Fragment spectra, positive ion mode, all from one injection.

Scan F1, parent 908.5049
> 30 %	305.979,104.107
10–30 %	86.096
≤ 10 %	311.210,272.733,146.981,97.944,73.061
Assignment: Unknown. Observed at 593 s.

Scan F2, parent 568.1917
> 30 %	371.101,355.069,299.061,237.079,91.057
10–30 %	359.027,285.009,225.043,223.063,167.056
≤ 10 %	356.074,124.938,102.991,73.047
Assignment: Reads as siloxane background ion. Observed at 619 s.

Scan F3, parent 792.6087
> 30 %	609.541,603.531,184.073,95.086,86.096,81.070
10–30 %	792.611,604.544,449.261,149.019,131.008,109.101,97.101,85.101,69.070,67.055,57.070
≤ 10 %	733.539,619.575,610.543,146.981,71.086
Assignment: Unassigned. Observed at 624 s.

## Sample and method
Mass spectrometer: Q Exactive
Preparation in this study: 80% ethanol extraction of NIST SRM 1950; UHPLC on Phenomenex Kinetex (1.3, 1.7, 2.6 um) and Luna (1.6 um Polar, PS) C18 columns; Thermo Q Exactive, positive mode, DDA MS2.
Method: Luna 1.6 um C18 PS
Run type: pooled QC
Title: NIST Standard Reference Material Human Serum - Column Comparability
Keywords: GNPS, NIST, Serum, Chromatography
Repository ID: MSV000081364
